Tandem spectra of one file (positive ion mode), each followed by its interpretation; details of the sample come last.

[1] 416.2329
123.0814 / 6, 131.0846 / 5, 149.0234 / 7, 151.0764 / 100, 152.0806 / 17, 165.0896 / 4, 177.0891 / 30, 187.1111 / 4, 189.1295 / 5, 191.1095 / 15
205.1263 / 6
Fragments with one fitting formula: 151.0764 C9H11O2+, 123.0814 C8H11O+. No formula scored well. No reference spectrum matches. RT 10.3 min.

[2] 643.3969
95.0869 / 2, 148.9984 / 37 [C2H7NaO4P+], 167.0073 / 3, 239.2355 / 2, 333.2045 / 3, 387.1531 / 9 [C16H29NaO7P+], 389.2338 / 2, 415.2177 / 2, 443.2563 / 6, 461.2621 / 2
495.4079 / 12 [C30H55O5+], 496.4140 / 5, 515.3676 / 2, 517.3891 / 100 [C30H54NaO5+], 518.3910 / 33, 519.4048 / 12 [C30H56NaO5+], 520.4196 / 2, 535.3950 / 9 [C30H56NaO6+], 536.4091 / 4, 640.4105 / 2
641.4235 / 2, 643.3984 / 79 [precursor]
Ion formula probably C32H61NaO9P+. RT 10.1 min.

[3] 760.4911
120.9662 / 21, 148.9984 / 55 [C2H7NaO4P+], 164.0092 / 100 [C2H8NNaO4P+], 184.0739 / 28, 261.2251 / 21, 335.2581 / 33, 507.4006 / 24, 597.4871 / 48, 598.4946 / 19, 615.4368 / 25
619.4739 / 65, 620.4792 / 24, 631.4374 / 74, 632.4418 / 37, 633.4153 / 67, 634.4103 / 26, 717.4485 / 44 [C39H67NaO8P+ (loss of C2H5N)], 741.4587 / 29, 757.4457 / 48, 757.5248 / 27
758.4354 / 22, 760.4874 / 71 [precursor]
Ion formula C41H72NNaO8P+; adduct and structure open. Likely class: Glycerophospholipids. A better scan would help confirm this. RT 10.2 min.

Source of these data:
Source given for the study: food metagenome
Mass spectrometer: maXis
Preparation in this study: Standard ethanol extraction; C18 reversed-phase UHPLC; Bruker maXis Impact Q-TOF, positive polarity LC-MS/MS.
Material: zucchini
Extract: ethanol
Method: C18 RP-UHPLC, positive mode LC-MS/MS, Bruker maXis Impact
Dataset: GFOP - Food - Plate2 fruit vegetable
Accession: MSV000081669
